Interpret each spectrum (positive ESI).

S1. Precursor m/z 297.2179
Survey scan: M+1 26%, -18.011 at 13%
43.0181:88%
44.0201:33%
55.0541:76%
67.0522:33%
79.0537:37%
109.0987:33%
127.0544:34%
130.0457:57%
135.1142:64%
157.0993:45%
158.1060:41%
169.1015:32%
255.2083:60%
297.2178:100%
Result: Neutral losses: C2H2O to 255.2083. Small ions: 79.0537 C6H7+, 55.0541 C4H7+. It comes off at 9.2 min. Collision energy 20.

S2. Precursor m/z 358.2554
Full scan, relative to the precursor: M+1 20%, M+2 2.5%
55.0539:3% C4H7+
60.0805:16% C3H10N+
67.0540:5% C5H7+
81.0698:5% C6H9+
85.0285:4% C4H5O2+
95.0848:5% C7H11+
137.1310:18% C10H17+
144.0999:5% C7H14NO2+
145.0490:3% C6H9O4+
155.1417:24% C10H19O+
156.1453:3%
179.1407:3%
299.1829:9% C16H27O5+
358.2563:100% C19H36NO5+ precursor
Result: Tentatively the lipid CAR 12:1;O (C19H35NO5, [M+H]+). Estimated probability 0.59. It comes off at 9.2 min. Collision energy 20.

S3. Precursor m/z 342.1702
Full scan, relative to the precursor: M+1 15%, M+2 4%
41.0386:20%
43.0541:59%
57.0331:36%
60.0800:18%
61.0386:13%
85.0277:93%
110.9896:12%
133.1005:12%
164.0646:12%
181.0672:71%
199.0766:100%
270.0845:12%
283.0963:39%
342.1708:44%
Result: Ranked ion formulas (unconfirmed): C17H28NO4S+ 0.83. Under C17H28NO4S+: main product ions: 199.0766 C10H15O2S+, 181.0672 C10H13OS+, 133.1005 C10H13+, 110.9896 C5H3OS+, 85.0277 C4H5O2+, 60.0800 C3H10N+, 57.0331 C3H5O+, 43.0541 C3H7+, 41.0386 C3H5+. It comes off at 9.2 min. Collision energy 20.

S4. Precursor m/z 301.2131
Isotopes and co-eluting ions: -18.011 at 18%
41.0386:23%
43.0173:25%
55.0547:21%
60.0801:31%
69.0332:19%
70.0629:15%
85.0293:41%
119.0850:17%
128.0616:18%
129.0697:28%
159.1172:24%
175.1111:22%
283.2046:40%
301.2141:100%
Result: Best ion formula, uncertain: C20H29O2+. It comes off at 9.2 min. Collision energy 20.

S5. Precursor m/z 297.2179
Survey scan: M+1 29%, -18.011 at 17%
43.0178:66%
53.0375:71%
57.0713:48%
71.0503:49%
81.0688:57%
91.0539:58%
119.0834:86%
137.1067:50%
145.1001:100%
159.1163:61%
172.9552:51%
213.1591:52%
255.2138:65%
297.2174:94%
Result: Best ion formula, uncertain: C21H29O+. This scan alone may not settle the call. It comes off at 9.2 min. Collision energy 20.

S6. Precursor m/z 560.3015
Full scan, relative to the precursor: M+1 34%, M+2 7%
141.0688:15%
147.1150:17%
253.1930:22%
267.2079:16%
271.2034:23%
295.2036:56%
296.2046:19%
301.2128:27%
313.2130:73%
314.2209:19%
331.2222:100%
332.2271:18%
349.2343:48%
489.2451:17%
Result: Best ion formula, uncertain: C27H46NO11+. It comes off at 9.2 min. Collision energy 20.

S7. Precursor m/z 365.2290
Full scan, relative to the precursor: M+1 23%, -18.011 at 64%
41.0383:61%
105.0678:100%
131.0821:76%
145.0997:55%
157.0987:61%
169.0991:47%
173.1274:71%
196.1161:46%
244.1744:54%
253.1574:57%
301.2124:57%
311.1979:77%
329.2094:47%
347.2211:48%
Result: Composition C21H33O5+; not identified further. Much of the strong signal is not assigned to this ion. It comes off at 9.2 min. Collision energy 20.

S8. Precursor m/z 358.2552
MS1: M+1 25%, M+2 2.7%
60.0807:22% C3H10N+
81.0690:5% C6H9+
85.0272:3% C4H5O2+
95.0835:3%
137.1304:18%
138.1332:3%
144.1005:5% C7H14NO2+
145.0472:4%
145.1031:1%
155.1409:22% C10H19O+
156.1435:2%
281.1712:2%
299.1816:5%
358.2548:100% C19H36NO5+ precursor
Result: Tentatively the lipid CAR 12:1;O (C19H35NO5, [M+H]+). Estimated probability 0.60. It comes off at 9.2 min. Collision energy 20.

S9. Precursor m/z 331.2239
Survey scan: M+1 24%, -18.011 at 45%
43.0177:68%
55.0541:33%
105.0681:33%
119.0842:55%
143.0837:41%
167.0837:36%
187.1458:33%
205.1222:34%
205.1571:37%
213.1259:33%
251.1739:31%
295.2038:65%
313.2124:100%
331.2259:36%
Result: Composition C21H31O3+; not identified further. Possibly formed in the source. It comes off at 9.2 min. Collision energy 20.

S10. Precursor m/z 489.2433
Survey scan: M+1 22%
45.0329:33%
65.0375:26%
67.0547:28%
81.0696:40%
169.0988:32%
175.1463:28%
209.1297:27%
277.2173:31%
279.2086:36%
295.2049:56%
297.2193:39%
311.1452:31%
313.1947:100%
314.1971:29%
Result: Best ion formula, uncertain: C27H37O8+. This scan alone may not settle the call. It comes off at 9.2 min. Collision energy 20.

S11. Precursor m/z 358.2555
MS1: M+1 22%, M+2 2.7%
55.0534:2% C4H7+
60.0809:21% C3H10N+
61.0828:3%
67.0539:4% C5H7+
69.0690:2% C5H9+
81.0691:9% C6H9+
95.0841:7% C7H11+
137.1311:20% C10H17+
144.1016:2% C7H14NO2+
145.0461:3%
155.1419:28% C10H19O+
197.1508:2%
299.1820:9%
358.2557:100% C19H36NO5+ precursor
Result: Tentatively the lipid CAR 12:1;O (C19H35NO5, [M+H]+). Estimated probability 0.60. It comes off at 9.2 min. Collision energy 20.

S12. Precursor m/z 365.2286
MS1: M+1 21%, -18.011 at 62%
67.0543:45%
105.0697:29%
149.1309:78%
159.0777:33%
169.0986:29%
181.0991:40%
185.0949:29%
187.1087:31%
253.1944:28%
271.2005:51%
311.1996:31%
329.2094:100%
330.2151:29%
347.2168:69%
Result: Composition C21H33O5+; not identified further. It comes off at 9.2 min. Collision energy 20.

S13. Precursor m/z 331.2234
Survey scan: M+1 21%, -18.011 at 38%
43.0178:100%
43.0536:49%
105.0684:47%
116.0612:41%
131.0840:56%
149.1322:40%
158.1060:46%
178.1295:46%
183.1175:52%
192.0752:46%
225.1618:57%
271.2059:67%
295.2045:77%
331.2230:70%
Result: Composition C21H31O3+; not identified further. Possibly formed in the source. It comes off at 9.2 min. Collision energy 20.

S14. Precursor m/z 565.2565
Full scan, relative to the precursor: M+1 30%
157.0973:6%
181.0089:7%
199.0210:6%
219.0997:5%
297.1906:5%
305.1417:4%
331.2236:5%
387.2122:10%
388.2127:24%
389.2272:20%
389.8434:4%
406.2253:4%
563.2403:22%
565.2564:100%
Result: Best ion formula, uncertain: C27H42NaO11+. It comes off at 9.2 min. Collision energy 20.

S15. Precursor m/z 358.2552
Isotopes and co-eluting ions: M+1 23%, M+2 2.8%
60.0804:17% C3H10N+
67.0538:1% C5H7+
68.0554:1%
81.0696:4% C6H9+
95.0848:4% C7H11+
137.1304:21%
138.1341:2%
144.1025:2%
145.0481:3% C6H9O4+
155.1418:14% C10H19O+
239.0912:1%
281.1721:2% C16H25O4+
299.1828:10% C16H27O5+
358.2551:100% C19H36NO5+ precursor
Result: Best ion formula, uncertain: C19H36NO5+. Estimated probability 0.64. It comes off at 9.2 min. Collision energy 20.

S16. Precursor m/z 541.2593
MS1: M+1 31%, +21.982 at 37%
149.1296:10%
173.0939:7% C12H13O+
185.0946:8% C13H13O+
225.1616:8% C17H21+
253.1911:7%
281.1859:7%
299.1974:7% C20H27O2+
311.1982:11% C21H27O2+
329.2079:69% C21H29O3+
330.2099:14%
347.2188:100% C21H31O4+
348.2208:24%
365.2280:67%
366.2319:9%
Result: [M+H]+ of C27H40O11; a weak lead is CC12CCC(OC3OC(C(=O)O)C(O)C(O)C3O)CC1CCC1C2C(=O)CC2(C)C1CCC2(O)C(=O)CO or something close to it. Likely class: Steroids and steroid derivatives. Estimated probability 0.51. It comes off at 9.2 min. Collision energy 20.
Candidates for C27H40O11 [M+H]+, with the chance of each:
  CC12CCC(OC3OC(C(=O)O)C(O)C(O)C3O)CC1CCC1C2C(=O)CC2(C)C1CCC2(O)C(=O)CO, p=0.33
  CC12CCC(O)CC1CCC1C2C(=O)CC2(C)C1CCC2(O)C(=O)COC1OC(C(=O)O)C(O)C(O)C1O, p=0.23
  none of these, p=0.44

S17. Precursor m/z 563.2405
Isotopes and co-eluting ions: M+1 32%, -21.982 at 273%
45.0341:3%
46.0645:3%
81.0335:3% C5H5O+
86.0950:3%
149.1311:5% C11H17+
199.0196:9% C6H8NaO6+
214.1034:4%
313.2101:4%
329.1923:4%
329.2088:4% C21H29O3+
387.2107:78% C21H32NaO5+
388.2146:21%
389.2259:10% C21H34NaO5+
563.2405:100% C27H40NaO11+ precursor
Result: Best ion formula, uncertain: C27H40NaO11+. Estimated probability 0.81. It comes off at 9.2 min. Collision energy 20.

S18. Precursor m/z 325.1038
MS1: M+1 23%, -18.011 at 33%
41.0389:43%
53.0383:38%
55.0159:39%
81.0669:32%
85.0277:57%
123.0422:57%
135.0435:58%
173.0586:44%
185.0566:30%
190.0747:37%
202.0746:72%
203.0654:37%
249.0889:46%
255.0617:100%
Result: Best ion formula, uncertain: C19H17O5+. Much of the strong signal is not assigned to this ion. It comes off at 9.2 min. Collision energy 20.

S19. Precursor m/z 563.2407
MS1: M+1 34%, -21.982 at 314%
83.0871:3%
153.0755:3% C5H13O5+
186.0977:3%
189.0511:3% C9H10NaO3+
199.0184:8%
253.1944:4%
291.1919:3% C16H28NaO3+
301.2100:4%
333.2299:3%
387.2112:53% C21H32NaO5+
388.2143:13%
389.2245:18%
491.1477:3% C22H28NaO11+
563.2417:100% C27H40NaO11+ precursor
Result: Best ion formula, uncertain: C27H40NaO11+. Estimated probability 0.81. It comes off at 9.2 min. Collision energy 20.

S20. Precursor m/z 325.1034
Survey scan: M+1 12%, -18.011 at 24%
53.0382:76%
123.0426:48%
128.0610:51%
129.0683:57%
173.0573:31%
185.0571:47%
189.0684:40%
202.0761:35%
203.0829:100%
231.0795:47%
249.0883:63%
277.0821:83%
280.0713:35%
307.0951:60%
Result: Best ion formula, uncertain: C19H17O5+. It comes off at 9.2 min. Collision energy 20.

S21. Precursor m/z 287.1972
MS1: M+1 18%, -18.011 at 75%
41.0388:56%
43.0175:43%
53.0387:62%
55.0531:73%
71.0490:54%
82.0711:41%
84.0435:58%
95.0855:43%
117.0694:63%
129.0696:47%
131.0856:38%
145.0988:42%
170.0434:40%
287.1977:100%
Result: Best ion formula, uncertain: C19H27O2+. This scan alone may not settle the call. It comes off at 9.2 min. Collision energy 20.

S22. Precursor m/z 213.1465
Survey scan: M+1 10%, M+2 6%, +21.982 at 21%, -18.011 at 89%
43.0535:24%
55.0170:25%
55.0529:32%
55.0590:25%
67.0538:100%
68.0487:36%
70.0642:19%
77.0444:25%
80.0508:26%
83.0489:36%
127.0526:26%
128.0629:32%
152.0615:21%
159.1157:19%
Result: Neutral losses: 3 H2O to 159.1157. Small ions: 83.0489 C5H7O+, 67.0538 C5H7+, 55.0170 C3H3O+, 43.0535 C3H7+. It comes off at 9.2 min. Collision energy 20.

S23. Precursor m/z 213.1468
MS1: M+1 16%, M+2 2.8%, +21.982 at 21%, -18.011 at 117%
41.0386:25% C3H5+
43.0546:100% C3H7+
45.0333:29% C2H5O+
53.0382:36% C4H5+
55.0544:54% C4H7+
57.0689:40% C4H9+
69.0695:37% C5H9+
83.0486:35% C5H7O+
111.0428:25% C6H7O2+
113.0944:39% C7H13O+
116.0572:22%
153.1263:20% C10H17O+
155.0853:28%
169.0965:21%
Result: Best ion formula, uncertain: C12H21O3+. Estimated probability 0.76. It comes off at 9.3 min. Collision energy 20.

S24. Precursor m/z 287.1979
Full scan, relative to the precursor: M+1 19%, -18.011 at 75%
41.0383:25% C3H5+
43.0173:17% C2H3O+
55.0535:26% C4H7+
77.0372:23% C6H5+
79.0529:19% C6H7+
93.0697:22% C7H9+
144.0800:36%
145.0994:18% C11H13+
170.0434:34%
173.0943:19% C12H13O+
187.1104:31% C13H15O+
229.1556:31%
269.1899:32%
287.1982:100% C19H27O2+ precursor
Result: Best ion formula, uncertain: C19H27O2+. Estimated probability 0.81. It comes off at 9.3 min. Collision energy 20.

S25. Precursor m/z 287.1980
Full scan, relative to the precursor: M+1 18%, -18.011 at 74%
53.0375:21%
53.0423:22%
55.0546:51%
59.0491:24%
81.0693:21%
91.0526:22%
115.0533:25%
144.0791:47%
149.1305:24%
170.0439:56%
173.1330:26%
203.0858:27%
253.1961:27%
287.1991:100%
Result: Best ion formula, uncertain: C19H27O2+. It comes off at 9.3 min. Collision energy 20.

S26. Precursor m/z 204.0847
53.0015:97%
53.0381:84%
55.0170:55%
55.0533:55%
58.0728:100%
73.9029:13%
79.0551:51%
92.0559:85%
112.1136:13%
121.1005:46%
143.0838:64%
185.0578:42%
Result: Small ions: 55.0533 C4H7+, 55.0170 C3H3O+, 53.0381 C4H5+. It comes off at 9.3 min. Collision energy 20.

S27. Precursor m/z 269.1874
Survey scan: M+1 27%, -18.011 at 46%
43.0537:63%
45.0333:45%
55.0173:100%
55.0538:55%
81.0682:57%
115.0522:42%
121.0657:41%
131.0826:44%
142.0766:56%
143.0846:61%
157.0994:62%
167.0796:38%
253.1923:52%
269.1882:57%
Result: Best ion formula, uncertain: C19H25O+. It comes off at 9.3 min. Collision energy 20.

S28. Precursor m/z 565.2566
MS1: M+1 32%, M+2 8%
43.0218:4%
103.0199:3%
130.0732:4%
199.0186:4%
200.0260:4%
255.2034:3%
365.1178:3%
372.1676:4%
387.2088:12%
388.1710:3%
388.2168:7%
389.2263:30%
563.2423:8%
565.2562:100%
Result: Best ion formula, uncertain: C27H42NaO11+. This scan alone may not settle the call. It comes off at 9.3 min. Collision energy 20.

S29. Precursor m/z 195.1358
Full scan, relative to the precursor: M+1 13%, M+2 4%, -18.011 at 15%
41.0472:24%
43.0177:74% C2H3O+
51.0235:49% C4H3+
53.0371:60%
54.0456:38%
55.0174:43% C3H3O+
55.0533:100% C4H7+
56.0579:25%
57.0712:31%
81.0705:28%
83.0486:52% C5H7O+
91.0537:40% C7H7+
93.0687:26% C7H9+
97.0666:32%
Result: Best ion formula, uncertain: C12H19O2+. Estimated probability 0.60. It comes off at 9.3 min. Collision energy 20.

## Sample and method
Species: Homo sapiens
Mass spectrometer: Bruker TIMS tof MS
Extract: FASP residue (concentrate)
Material: urine
This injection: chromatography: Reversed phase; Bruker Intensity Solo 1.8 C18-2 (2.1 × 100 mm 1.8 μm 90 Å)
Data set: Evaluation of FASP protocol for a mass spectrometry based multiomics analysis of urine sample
